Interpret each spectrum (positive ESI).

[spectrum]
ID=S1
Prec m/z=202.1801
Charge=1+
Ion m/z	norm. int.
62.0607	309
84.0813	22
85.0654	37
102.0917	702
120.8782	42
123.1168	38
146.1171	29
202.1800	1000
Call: [M+H]+ of C11H23NO2, probably 4-Hydroxy-1-(2-hydroxyethyl)-2,2,6,6-tetramethylpiperidine, CC1(C)CC(O)CC(C)(C)N1CCO. Likely class: Piperidines. (p = 0.78). tR 0.8 min.
Candidates for C11H23NO2 [M+H]+, with the chance of each: 4-Hydroxy-1-(2-hydroxyethyl)-2,2,6,6-tetramethylpiperidine, CC1(C)CC(O)CC(C)(C)N1CCO, p=0.78; 1-(2-hydroxyethyl)-2,2,5,6-tetramethylpiperidin-4-ol, CC1C(O)CC(C)(C)N(CCO)C1C, p=0.04; 1-(2-hydroxyethyl)-2,2,5,5-tetramethylpiperidin-4-ol, CC1(C)CN(CCO)C(C)(C)CC1O, p=0.04; not listed, p=0.14
Annotated peaks: 202.1800 = precursor; 146.1171 = C7H16NO2+ (loss of C4H8); 123.1168 = C9H15+ (loss of C2H9NO2); 102.0917 = C5H12NO+ (loss of C6H12O); 85.0654 = C5H9O+ (loss of C6H15NO); 62.0607 = C2H8NO+ (loss of C9H16O)

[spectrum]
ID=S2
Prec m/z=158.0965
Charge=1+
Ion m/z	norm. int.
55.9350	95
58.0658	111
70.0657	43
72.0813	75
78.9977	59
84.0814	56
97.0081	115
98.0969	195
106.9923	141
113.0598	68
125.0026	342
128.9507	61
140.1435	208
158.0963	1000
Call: Low-mass fragments fit 84.0814 C5H10N+. tR 0.8 min.

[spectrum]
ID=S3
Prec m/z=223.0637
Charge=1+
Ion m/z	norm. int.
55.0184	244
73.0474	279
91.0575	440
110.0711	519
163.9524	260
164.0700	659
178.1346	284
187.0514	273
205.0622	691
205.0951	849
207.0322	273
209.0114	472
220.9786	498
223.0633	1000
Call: Low-mass fragments fit 110.0711 C5H8N3+, 55.0184 C3H3O+. tR 0.8 min.

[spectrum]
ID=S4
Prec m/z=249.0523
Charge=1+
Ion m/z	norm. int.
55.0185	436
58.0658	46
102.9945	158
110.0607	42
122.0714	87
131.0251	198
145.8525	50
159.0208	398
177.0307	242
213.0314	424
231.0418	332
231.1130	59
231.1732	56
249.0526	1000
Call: Tentative composition C9H14O6P+. (p = 0.79). tR 0.8 min.
Candidates for C9H15O7P [M+H-H2O]+, with the chance of each: 3-[bis(2-carboxyethyl)phosphoryl]propanoic acid, O=C(O)CCP(=O)(CCC(=O)O)CCC(=O)O, p=0.30; not listed, p=0.70
Annotated peaks: 249.0526 = precursor; 231.0418 = C9H12O5P+ (loss of H2O); 213.0314 = C9H10O4P+ (loss of 2 H2O); 177.0307 = C6H10O4P+ (loss of C3H4O2); 159.0208 = C6H8O3P+ (loss of C3H6O3); 55.0185 = C3H3O+ (loss of C6H11O5P)

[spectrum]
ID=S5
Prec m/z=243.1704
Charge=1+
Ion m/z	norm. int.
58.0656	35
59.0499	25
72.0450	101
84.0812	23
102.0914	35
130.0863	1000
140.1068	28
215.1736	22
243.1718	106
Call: Tentative composition C12H23N2O3+. (p = 0.78). tR 0.8 min.
Annotated peaks: 243.1718 = precursor; 130.0863 = C6H12NO2+ (loss of C6H11NO); 72.0450 = C3H6NO+ (loss of C9H17NO2)

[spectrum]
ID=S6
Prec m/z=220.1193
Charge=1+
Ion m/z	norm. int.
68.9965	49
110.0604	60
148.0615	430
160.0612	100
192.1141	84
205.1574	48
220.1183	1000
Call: Tentatively Zeatin, CC(=CCNc1nc[nH]c2ncnc1-2)CO (C10H13N5O, [M+H]+). (p = 0.61). tR 0.8 min.
Candidates for C10H13N5O [M+H]+, with the chance of each: Zeatin, CC(=CCNc1nc[nH]c2ncnc1-2)CO, p=0.61; not listed, p=0.39
Annotated peaks: 220.1183 = precursor; 160.0612 = C7H6N5+ (loss of C3H8O); 148.0615 = C6H6N5+ (loss of C4H8O); 110.0604 = C6H8NO+ (loss of C4H6N4)

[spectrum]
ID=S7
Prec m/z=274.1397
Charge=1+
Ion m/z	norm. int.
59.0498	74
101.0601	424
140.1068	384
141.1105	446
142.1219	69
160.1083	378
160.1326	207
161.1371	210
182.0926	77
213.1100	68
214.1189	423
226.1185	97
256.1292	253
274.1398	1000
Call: Mass differences fit H2O to 256.1292, C2H4O2 to 214.1189. Low-mass fragments fit 160.1083 C6H14N3O2+, 140.1068 C8H14NO+, 101.0601 C5H9O2+. tR 0.8 min.

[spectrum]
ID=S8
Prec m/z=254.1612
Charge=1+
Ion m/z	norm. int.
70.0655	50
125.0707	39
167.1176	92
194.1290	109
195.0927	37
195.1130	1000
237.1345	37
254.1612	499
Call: [M+H]+ of C11H19N5O2; a weak lead is Verpacamide A, NC(N)=NCCCC1NC(=O)C2CCCN2C1=O or something close to it. (p = 0.60). tR 0.9 min.
Candidates for C11H19N5O2 [M+H]+, with the chance of each: Verpacamide A, NC(N)=NCCCC1NC(=O)C2CCCN2C1=O, p=0.60; not listed, p=0.40
Annotated peaks: 254.1612 = precursor; 195.1130 = C10H15N2O2+ (loss of CH5N3); 194.1290 = C10H16N3O+ (loss of CH4N2O); 167.1176 = C9H15N2O+ (loss of C2H5N3O); 70.0655 = C4H8N+ (loss of C7H12N4O2)

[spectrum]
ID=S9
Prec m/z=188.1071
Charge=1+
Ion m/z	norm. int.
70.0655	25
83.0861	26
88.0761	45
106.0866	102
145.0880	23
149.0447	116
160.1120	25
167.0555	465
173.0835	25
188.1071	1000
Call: Reads as siloxane background ion. (p = 0.95). tR 0.9 min.

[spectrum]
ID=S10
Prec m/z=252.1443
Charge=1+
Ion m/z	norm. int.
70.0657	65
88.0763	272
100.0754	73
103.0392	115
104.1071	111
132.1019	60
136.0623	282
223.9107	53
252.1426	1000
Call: Low-mass fragments fit 136.0623 C5H6N5+, 132.1019 C6H14NO2+, 104.1071 C5H14NO+, 103.0392 C4H7O3+, 100.0754 C5H10NO+, 88.0763 C4H10NO+, 70.0657 C4H8N+. tR 0.9 min.

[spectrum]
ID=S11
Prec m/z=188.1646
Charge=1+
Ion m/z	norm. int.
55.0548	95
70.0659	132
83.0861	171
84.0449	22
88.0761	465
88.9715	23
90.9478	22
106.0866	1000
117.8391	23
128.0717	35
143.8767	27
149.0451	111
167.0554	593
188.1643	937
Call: Tentatively Cyclohexyldiethanolamine, OCCN(CCO)C1CCCCC1 (C10H21NO2, [M+H]+). (p = 0.58). tR 0.9 min.
Candidates for C10H21NO2 [M+H]+, with the chance of each: Cyclohexyldiethanolamine, OCCN(CCO)C1CCCCC1, p=0.58; not listed, p=0.42
Annotated peaks: 188.1643 = precursor; 106.0866 = C4H12NO2+ (loss of C6H10); 88.0761 = C4H10NO+ (loss of C6H12O); 83.0861 = C6H11+ (loss of C4H11NO2); 70.0659 = C4H8N+ (loss of C6H14O2); 55.0548 = C4H7+ (loss of C6H15NO2)

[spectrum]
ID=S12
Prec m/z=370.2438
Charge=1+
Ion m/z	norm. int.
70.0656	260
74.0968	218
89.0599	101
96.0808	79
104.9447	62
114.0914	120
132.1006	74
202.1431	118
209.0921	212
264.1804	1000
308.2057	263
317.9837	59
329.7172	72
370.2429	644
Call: Tentatively OCCOCCOCCN(CCOCCO)CCOCCOCCO (C16H35NO8, [M+H]+). (p = 0.67). tR 0.9 min.
Candidates for C16H35NO8 [M+H]+, with the chance of each: OCCOCCOCCN(CCOCCO)CCOCCOCCO, p=0.67; not listed, p=0.33
Annotated peaks: 370.2429 = precursor; 264.1804 = C12H26NO5+ (loss of C4H10O3); 114.0914 = C6H12NO+; 96.0808 = C6H10N+; 89.0599 = C4H9O2+; 74.0968 = C4H12N+; 70.0656 = C4H8N+

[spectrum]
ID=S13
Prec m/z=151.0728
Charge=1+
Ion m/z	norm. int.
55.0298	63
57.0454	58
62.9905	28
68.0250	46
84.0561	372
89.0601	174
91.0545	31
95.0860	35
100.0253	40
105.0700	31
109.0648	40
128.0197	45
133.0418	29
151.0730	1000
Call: Tentative composition C5H7N6+. May be an in-source fragment. (p = 0.86). tR 0.9 min.
Annotated peaks: 151.0730 = precursor; 84.0561 = C3H6N3+ (loss of C2HN3); 57.0454 = C2H5N2+ (loss of C3H2N4); 55.0298 = C2H3N2+ (loss of C3H4N4)

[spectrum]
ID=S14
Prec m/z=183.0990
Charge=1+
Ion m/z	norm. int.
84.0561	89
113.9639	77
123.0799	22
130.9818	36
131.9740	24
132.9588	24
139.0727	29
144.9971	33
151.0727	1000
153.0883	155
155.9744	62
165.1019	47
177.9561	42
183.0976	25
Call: Tentative composition C6H11N6O+. The call may need more than this one scan. (p = 0.63). tR 0.9 min.
Annotated peaks: 183.0976 = precursor; 84.0561 = C3H6N3+ (loss of C3H5N3O)

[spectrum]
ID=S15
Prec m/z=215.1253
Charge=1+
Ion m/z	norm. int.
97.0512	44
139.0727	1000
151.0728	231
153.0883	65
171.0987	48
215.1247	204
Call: [M+H]+ of C7H14N6O2; a weak lead is 2-N,4-N-bis(methoxymethyl)-1,3,5-triazine-2,4,6-triamine, COCNc1nc(N)nc(NCOC)n1 or something close to it. (p = 0.51). tR 1.0 min.
Candidates for C7H14N6O2 [M+H]+, with the chance of each: 2-N,2-N-bis(methoxymethyl)-1,3,5-triazine-2,4,6-triamine, COCN(COC)c1nc(N)nc(N)n1, p=0.30; 2-N,4-N-bis(methoxymethyl)-1,3,5-triazine-2,4,6-triamine, COCNc1nc(N)nc(NCOC)n1, p=0.30; not listed, p=0.40

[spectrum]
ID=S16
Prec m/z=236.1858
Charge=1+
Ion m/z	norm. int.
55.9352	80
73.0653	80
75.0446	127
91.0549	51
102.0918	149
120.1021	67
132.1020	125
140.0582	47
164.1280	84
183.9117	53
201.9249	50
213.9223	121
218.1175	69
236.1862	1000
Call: Tentative composition C11H26NO4+. (p = 0.67). tR 1.0 min.
Annotated peaks: 236.1862 = precursor; 164.1280 = C7H18NO3+ (loss of C4H8O); 132.1020 = C6H14NO2+ (loss of C5H12O2); 120.1021 = C5H14NO2+ (loss of C6H12O2); 102.0918 = C5H12NO+ (loss of C6H14O3); 91.0549 = C7H7+ (loss of C4H19NO4); 75.0446 = C3H7O2+ (loss of C8H19NO2); 73.0653 = C4H9O+ (loss of C7H17NO3)

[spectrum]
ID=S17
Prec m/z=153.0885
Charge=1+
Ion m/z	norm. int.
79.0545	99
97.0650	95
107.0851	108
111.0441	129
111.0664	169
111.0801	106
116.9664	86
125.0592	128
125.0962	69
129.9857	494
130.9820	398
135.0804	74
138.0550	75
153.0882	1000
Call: Tentative composition C5H9N6+. The call may need more than this one scan. tR 1.0 min.

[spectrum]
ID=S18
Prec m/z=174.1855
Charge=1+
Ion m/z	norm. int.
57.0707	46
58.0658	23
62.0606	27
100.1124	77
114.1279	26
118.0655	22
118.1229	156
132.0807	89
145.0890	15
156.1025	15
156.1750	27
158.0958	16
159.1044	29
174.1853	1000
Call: [M+H]+ of C10H23NO, probably 2-(dibutylamino)ethanol, CCCCN(CCO)CCCC. Likely class: Organonitrogen compounds. (p = 0.80). tR 1.1 min.
Candidates for C10H23NO [M+H]+, with the chance of each: 2-(dibutylamino)ethanol, CCCCN(CCO)CCCC, p=0.80; not listed, p=0.20
Annotated peaks: 174.1853 = precursor; 156.1750 = C10H22N+ (loss of H2O); 118.1229 = C6H16NO+ (piece *N(CCO)CCCC); 114.1279 = C7H16N+ (loss of C3H8O); 100.1124 = C6H14N+ (loss of C4H10O); 62.0606 = C2H8NO+ (loss of C8H16); 58.0658 = C3H8N+ (loss of C7H16O); 57.0707 = C4H9+ (piece *CCCC)

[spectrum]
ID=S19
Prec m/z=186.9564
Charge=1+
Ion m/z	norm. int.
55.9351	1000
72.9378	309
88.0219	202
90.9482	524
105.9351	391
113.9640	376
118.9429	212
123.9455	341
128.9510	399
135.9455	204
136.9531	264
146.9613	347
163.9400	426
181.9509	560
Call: Reads as inorganic or metal-containing ion. (p = 0.80). tR 1.3 min.

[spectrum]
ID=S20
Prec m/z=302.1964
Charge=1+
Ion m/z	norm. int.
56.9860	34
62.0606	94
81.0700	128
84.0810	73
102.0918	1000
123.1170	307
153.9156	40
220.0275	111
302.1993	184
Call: Tentatively CC1(C)CC(OC(=O)CCC(=O)O)CC(C)(C)N1CCO (C15H27NO5, [M+H]+). (p = 0.64). tR 1.3 min.
Candidates for C15H27NO5 [M+H]+, with the chance of each: CC1(C)CC(OC(=O)CCC(=O)O)CC(C)(C)N1CCO, p=0.64; CC1(C)CC(O)CC(C)(C)N1CCOC(=O)CCC(=O)O, p=0.05; CCON1C(C)(C)CC(OC(=O)CCC(=O)O)CC1(C)C, p=0.04; CC(O)N1C(C)(C)CC(OC(=O)CCC(=O)O)CC1(C)C, p=0.03; not listed, p=0.24
Annotated peaks: 302.1993 = precursor; 123.1170 = C9H15+ (loss of C6H13NO5); 102.0918 = C5H12NO+; 84.0810 = C5H10N+; 81.0700 = C6H9+; 62.0606 = C2H8NO+

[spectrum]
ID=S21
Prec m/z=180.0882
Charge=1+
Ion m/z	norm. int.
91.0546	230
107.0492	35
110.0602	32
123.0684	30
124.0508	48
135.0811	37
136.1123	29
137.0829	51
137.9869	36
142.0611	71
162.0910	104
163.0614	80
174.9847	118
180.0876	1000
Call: C7H10N5O+; most likely C7H9N5O as [M+H]+. No structure assigned. tR 1.3 min.

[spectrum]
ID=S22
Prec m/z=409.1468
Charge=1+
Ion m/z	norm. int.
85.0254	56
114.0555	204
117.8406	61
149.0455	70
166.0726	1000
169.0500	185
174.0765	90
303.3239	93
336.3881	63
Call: Low-mass fragments fit 174.0765 C7H12NO4+, 169.0500 C8H9O4+, 166.0726 C6H8N5O+, 149.0455 C6H5N4O+, 114.0555 C5H8NO2+. Formula candidates: C16H21N6O7+, score 0.35. tR 1.4 min.

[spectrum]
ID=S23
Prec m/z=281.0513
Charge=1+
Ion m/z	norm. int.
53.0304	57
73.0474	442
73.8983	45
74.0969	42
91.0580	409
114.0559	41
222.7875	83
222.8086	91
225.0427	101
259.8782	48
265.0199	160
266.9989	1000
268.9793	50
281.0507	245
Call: Reads as siloxane background ion. (p = 0.95). tR 1.4 min.

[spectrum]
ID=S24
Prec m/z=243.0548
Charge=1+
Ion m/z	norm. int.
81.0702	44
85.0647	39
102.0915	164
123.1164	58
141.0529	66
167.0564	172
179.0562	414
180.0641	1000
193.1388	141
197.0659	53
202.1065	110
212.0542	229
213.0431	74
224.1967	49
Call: Low-mass fragments fit 167.0564 C6H7N4O2+. Formula candidates: C8H11N4O3S+, score 0.33. tR 1.4 min.

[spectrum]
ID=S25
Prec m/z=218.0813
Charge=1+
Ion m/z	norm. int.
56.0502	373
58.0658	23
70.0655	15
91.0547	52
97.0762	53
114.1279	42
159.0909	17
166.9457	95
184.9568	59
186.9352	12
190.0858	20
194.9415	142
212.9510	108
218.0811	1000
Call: Tentative composition C12H12NO3+. Another ion of the same compound would help confirm this. tR 1.4 min.

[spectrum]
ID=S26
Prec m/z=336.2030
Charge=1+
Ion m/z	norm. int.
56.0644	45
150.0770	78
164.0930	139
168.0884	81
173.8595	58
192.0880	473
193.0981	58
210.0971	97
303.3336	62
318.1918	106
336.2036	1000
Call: Mass differences fit H2O to 318.1918. Formula candidates: C16H26N5O3+, score 0.66. Top candidate: [M+H]+ of C16H25N5O3. Assuming C16H26N5O3+: fragments: 193.0981 C10H13N2O2+, 192.0880 C8H10N5O+, 168.0884 C6H10N5O+, 164.0930 C7H10N5+, 150.0770 C6H8N5+. tR 1.4 min.

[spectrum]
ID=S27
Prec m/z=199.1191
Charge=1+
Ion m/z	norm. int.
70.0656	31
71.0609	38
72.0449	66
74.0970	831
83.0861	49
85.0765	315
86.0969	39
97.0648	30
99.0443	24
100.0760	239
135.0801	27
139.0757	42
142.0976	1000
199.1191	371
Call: Tentatively Mebicar, CN1C(=O)N(C)C2C1N(C)C(=O)N2C (C8H14N4O2, [M+H]+). (p = 0.68). tR 1.5 min.
Candidates for C8H14N4O2 [M+H]+, with the chance of each: Mebicar, CN1C(=O)N(C)C2C1N(C)C(=O)N2C, p=0.68; not listed, p=0.32
Annotated peaks: 199.1191 = precursor; 142.0976 = C6H12N3O+ (loss of C2H3NO); 100.0760 = C5H10NO+ (loss of C3H5N3O); 85.0765 = C4H9N2+ (loss of C4H6N2O2); 83.0861 = C6H11+ (loss of C2H4N4O2); 74.0970 = C4H12N+ (loss of C4H3N3O2); 72.0449 = C3H6NO+ (loss of C5H9N3O)

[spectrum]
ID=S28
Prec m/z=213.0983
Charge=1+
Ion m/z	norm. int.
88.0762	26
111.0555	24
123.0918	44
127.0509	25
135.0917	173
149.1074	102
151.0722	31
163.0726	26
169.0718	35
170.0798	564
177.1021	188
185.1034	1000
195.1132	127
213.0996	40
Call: Tentatively CN(C=O)c1c(N)n(C)c(=O)n(C)c1=O (C8H12N4O3, [M+H]+). (p = 0.69). tR 1.5 min.
Candidates for C8H12N4O3 [M+H]+, with the chance of each: CN(C=O)c1c(N)n(C)c(=O)n(C)c1=O, p=0.69; not listed, p=0.31
Annotated peaks: 213.0996 = precursor; 185.1034 = C7H13N4O2+ (loss of CO); 170.0798 = C6H10N4O2+•; 123.0918 = C7H11N2+ (loss of CH2N2O3)

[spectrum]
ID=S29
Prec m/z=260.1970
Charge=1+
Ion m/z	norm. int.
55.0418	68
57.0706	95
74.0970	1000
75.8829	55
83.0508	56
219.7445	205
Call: Low-mass fragments fit 74.0970 C4H12N+. Formula candidates: C12H26N3O3+, score 0.12. tR 1.5 min.

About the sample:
Source given for the study: environmental samples
Acquired on: Q Exactive HF
Preparation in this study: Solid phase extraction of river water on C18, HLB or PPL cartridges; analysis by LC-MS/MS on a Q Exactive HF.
Sample metadata: material: river water dissolved organic matter; extract: PPL solid phase extraction
Dataset: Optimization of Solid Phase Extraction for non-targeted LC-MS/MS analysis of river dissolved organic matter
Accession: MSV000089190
